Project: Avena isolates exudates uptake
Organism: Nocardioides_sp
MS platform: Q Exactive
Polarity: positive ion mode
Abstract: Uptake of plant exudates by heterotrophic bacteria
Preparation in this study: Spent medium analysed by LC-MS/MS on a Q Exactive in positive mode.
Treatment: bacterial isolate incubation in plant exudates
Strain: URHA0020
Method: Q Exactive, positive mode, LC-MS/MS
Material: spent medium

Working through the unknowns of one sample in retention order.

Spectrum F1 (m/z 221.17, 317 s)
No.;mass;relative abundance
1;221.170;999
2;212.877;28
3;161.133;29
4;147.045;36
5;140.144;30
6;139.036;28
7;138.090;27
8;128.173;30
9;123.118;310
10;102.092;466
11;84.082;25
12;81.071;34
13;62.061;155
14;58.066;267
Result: By mass alone: 102.092 C5H12NO+, 62.061 C2H8NO+.

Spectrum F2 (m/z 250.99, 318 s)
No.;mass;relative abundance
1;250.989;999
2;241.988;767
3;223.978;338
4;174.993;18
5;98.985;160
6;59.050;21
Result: Likely inorganic or metal-containing ion. (p = 0.80)

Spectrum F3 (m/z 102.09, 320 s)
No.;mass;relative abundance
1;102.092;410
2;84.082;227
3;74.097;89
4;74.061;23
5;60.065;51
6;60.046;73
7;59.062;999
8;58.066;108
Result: Unknown.

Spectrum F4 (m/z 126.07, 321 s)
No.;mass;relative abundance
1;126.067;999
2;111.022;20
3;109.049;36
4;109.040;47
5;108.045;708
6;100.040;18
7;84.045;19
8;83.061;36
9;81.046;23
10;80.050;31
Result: No annotation.

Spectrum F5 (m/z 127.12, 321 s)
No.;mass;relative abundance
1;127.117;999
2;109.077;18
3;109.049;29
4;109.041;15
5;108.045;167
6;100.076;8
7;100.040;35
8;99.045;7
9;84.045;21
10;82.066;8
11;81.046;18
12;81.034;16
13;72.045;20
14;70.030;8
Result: Unknown.

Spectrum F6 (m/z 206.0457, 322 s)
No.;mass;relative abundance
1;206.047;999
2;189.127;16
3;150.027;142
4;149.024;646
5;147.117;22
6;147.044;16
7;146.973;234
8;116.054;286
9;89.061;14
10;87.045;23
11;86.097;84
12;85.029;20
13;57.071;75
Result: No annotation.

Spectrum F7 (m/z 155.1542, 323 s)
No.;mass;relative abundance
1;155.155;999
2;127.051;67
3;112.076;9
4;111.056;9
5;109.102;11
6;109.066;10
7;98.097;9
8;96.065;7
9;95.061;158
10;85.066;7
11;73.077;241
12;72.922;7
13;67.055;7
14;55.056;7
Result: By mass alone: 73.077 C3H9N2+.

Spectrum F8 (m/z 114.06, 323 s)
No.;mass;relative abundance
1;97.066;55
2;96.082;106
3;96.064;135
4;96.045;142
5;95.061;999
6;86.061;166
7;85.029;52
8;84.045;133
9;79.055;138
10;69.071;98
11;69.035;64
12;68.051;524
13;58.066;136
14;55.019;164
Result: Unassigned.

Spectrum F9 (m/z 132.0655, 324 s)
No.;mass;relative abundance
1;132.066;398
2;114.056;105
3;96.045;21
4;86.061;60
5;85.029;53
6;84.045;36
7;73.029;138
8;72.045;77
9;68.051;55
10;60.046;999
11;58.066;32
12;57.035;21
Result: By mass alone: 114.056 C5H8NO2+, 86.061 C4H8NO+, 85.029 C4H5O2+, 73.029 C3H5O2+, 72.045 C3H6NO+.

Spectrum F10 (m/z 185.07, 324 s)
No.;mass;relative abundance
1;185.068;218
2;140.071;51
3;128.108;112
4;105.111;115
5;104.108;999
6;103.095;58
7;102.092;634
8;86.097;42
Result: By mass alone: 140.071 C7H10NO2+, 104.108 C5H14NO+, 102.092 C5H12NO+.

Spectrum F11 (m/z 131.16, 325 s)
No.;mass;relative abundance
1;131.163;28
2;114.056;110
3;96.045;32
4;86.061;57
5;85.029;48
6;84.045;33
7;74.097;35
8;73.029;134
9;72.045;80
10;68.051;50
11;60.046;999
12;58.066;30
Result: No annotation.

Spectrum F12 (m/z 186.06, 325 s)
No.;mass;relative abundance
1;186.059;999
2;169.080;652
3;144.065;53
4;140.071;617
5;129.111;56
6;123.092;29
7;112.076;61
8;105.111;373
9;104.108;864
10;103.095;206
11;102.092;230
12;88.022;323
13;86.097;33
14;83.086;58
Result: By mass alone: 140.071 C7H10NO2+, 83.086 C6H11+.

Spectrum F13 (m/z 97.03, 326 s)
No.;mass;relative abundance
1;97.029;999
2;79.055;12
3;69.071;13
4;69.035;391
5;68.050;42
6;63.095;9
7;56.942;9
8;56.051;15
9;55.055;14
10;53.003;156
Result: By mass alone: 69.035 C4H5O+.

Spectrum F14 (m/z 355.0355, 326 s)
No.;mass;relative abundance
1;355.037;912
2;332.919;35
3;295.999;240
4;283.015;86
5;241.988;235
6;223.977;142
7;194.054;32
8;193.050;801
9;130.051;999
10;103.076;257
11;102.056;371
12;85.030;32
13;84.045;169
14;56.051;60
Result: By mass alone: 130.051 C5H8NO3+, 103.076 C5H11O2+, 102.056 C4H8NO2+, 84.045 C4H6NO+.

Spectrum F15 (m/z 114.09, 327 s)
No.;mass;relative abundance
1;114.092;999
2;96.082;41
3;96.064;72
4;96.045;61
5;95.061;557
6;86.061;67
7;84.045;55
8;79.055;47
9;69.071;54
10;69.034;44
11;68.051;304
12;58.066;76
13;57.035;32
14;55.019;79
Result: By mass alone: 68.051 C4H6N+.
